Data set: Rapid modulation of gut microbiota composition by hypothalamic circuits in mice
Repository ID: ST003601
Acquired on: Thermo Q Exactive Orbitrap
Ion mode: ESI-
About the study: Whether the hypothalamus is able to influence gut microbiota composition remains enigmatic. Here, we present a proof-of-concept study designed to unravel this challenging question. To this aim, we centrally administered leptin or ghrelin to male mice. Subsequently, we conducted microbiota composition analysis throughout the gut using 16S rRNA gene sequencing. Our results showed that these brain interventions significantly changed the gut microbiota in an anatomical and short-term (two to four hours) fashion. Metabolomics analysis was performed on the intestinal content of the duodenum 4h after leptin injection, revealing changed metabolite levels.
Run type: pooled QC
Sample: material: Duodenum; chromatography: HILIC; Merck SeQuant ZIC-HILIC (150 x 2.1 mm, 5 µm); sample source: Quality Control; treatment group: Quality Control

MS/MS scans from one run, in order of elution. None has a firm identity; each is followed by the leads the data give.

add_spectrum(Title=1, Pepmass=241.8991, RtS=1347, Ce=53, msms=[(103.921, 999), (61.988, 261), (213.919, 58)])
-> Likely inorganic or metal-containing ion.

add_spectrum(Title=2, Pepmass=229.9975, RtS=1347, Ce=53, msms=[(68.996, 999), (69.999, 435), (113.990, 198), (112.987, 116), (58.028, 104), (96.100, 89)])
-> Best ion formula, uncertain: C4H3F6O4-. The selected precursor is its M+1 isotope peak.

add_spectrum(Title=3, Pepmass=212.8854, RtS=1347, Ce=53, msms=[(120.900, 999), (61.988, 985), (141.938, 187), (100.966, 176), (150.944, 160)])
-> Likely inorganic or metal-containing ion.

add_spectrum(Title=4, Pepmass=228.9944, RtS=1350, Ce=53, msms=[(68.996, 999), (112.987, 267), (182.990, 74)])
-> Best ion formula, uncertain: C4H3F6O4-.
Fragment ions: 68.996 CF3-; 182.990 C3HF6O2- loss of CH2O2

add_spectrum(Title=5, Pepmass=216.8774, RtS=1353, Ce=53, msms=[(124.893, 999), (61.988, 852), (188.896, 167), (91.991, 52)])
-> Likely inorganic or metal-containing ion.

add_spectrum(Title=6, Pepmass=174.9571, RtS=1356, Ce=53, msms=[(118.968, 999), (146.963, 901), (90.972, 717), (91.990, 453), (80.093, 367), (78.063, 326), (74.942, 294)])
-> Likely inorganic or metal-containing ion. This scan alone may not settle the call.

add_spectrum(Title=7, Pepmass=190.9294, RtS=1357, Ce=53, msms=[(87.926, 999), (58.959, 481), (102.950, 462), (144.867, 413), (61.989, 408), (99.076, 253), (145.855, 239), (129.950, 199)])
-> Likely inorganic or metal-containing ion.

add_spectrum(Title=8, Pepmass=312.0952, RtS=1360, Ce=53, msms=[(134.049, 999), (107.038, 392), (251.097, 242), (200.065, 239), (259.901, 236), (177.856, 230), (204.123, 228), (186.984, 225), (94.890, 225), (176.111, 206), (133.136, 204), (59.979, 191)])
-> Best ion formula, uncertain: C11H14N5O6-. This scan alone may not settle the call. Much of the strong signal is not assigned to this ion.

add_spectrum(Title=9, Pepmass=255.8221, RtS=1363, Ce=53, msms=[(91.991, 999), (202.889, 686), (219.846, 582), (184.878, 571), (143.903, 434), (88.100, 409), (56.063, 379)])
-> Likely inorganic or metal-containing ion. This scan alone may not settle the call.

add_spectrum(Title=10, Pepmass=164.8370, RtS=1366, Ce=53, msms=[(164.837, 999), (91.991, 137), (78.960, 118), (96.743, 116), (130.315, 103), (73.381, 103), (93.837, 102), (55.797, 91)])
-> Likely inorganic or metal-containing ion. This scan alone may not settle the call.

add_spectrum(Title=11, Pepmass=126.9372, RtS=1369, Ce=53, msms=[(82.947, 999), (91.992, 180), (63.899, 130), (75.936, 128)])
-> Likely inorganic or metal-containing ion.

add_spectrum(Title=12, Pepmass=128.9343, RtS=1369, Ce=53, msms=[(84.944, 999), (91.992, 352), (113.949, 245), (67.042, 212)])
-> Likely inorganic or metal-containing ion. This scan alone may not settle the call. The spectrum may be mixed.

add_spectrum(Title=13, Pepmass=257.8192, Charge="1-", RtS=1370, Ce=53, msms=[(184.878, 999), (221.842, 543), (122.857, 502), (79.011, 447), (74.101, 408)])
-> Likely inorganic or metal-containing ion.

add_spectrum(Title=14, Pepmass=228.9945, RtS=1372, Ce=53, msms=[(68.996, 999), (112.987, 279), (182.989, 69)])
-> Best ion formula, uncertain: C4H3F6O4-.
Fragment ions: 68.996 CF3-; 182.989 C3HF6O2- loss of CH2O2

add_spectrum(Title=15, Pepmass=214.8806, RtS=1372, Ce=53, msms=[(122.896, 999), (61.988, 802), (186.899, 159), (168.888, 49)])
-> Likely inorganic or metal-containing ion.

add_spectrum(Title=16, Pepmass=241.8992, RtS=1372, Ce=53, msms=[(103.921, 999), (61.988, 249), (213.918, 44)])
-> Likely inorganic or metal-containing ion.

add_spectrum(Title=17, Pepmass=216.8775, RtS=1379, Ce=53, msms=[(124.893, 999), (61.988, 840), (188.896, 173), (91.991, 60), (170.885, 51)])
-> Likely inorganic or metal-containing ion.

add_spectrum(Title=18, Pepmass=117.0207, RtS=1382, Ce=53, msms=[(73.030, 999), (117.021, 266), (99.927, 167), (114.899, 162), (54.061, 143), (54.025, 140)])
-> Precursor loses CO2 to 73.030. By mass alone: 73.030 C3H5O2-. No formula scored well. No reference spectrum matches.

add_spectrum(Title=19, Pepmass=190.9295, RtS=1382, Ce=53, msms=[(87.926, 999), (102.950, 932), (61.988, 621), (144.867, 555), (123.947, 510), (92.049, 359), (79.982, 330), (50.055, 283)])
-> Likely inorganic or metal-containing ion.
